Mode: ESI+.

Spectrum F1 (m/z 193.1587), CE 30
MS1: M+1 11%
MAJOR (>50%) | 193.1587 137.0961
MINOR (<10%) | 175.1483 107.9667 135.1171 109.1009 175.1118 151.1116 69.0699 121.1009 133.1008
Fragment formulas: 175.1483 C13H19+, 137.0961 C9H13O+, 135.1171 C10H15+, 109.1009 C8H13+. Ion C13H21O+, likely [M+H]+ of C13H20O; structure open. (p = 0.79). tR 778 s.
Ranked candidates for C13H20O [M+H]+: Ionone, CC(=O)C=CC1C(C)=CCCC1(C)C: 24%; 3,5,5-trimethyl-6-(2-methylprop-1-enyl)cyclohex-3-en-1-one, CC(C)=CC1C(=O)CC(C)=CC1(C)C: 4%; not listed: 72%

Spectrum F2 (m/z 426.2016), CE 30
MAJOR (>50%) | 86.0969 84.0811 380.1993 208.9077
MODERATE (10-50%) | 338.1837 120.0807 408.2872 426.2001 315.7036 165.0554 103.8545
Ion formula C23H28N3O5+; adduct and structure open. This scan alone may not settle the call. The spectrum may be mixed. tR 774 s.

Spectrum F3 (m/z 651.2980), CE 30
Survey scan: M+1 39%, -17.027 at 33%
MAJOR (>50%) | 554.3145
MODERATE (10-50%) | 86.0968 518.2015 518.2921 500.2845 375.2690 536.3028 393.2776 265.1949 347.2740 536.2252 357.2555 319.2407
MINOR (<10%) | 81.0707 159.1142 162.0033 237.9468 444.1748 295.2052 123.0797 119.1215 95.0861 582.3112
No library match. Formula: undetermined. Low-mass fragments fit 95.0861 C7H11+, 86.0968 C5H12N+. tR 771 s.

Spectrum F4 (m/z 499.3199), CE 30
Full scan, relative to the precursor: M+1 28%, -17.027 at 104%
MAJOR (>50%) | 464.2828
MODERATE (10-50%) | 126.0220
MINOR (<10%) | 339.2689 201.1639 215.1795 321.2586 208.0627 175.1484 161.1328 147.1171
Fragments: 464.2828 C26H42NO4S+, 339.2689 C24H35O+, 126.0220 C2H8NO3S+. Best ion formula, uncertain: C26H47N2O5S+. (p = 0.65). tR 771 s.
Ranked candidates: CC(CCC(=O)NCCS(=O)(=O)O)C1CCC2C3CC=C4CC(O)CCC4(C)C3CCC12C as [M+NH4]+: 9%; CC(CCC(=O)NCCS(=O)(=O)O)C1CCC2C3C(O)CC4CC=CCC4(C)C3CCC12C as [M+NH4]+ (in silico): 3%; CC(CCC(=O)NCCS(=O)(=O)O)C1CCC2C3C(O)CC4CC(N)CCC4(C)C3CCC12C as [M+H]+: 3%; not listed: 85%

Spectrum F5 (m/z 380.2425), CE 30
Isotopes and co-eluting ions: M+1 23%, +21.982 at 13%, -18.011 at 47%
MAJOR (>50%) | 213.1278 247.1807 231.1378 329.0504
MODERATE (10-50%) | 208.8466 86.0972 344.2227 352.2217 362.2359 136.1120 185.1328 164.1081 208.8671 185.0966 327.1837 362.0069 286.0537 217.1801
Fragment formulas: 231.1378 C15H19O2+, 86.0972 C5H12N+. Best ion formula, uncertain: C21H34NO5+. tR 768 s.

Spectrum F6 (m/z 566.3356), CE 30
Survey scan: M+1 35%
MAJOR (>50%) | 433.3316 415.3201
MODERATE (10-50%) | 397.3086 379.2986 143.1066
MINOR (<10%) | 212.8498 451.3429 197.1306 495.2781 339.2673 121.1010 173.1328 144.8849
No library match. Tentative formulas, best first: C27H54NO7P2+ 0.16. Low-mass fragments fit 173.1328 C13H17+, 143.1066 C8H15O2+, 121.1010 C9H13+. tR 780 s.

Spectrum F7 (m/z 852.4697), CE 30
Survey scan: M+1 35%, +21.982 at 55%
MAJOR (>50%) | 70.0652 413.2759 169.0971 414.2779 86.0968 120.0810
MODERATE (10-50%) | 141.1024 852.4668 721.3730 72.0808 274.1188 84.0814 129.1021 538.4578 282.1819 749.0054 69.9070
Ion C43H63N8O10+, likely [M+H]+ of C43H62N8O10; structure open. What was isolated is the M+1 isotope of that ion. (p = 0.81). tR 773 s.

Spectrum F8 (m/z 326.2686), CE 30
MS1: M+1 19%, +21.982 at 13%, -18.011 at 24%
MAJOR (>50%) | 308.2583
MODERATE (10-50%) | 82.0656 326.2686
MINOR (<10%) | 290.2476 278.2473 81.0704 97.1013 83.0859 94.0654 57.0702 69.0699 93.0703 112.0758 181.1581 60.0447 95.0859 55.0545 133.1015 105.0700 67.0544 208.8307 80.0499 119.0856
Peaks explained: 308.2583 C19H34NO2+, 290.2476 C19H32NO+, 278.2473 C18H32NO+, 82.0656 C5H8N+. Tentatively the lipid SPB 19:3;O3 (C19H35NO3, [M+H]+). (p = 0.74). tR 773 s.

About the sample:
MS platform: Thermo Q Exactive Orbitrap
Run type: pooled QC
Sample: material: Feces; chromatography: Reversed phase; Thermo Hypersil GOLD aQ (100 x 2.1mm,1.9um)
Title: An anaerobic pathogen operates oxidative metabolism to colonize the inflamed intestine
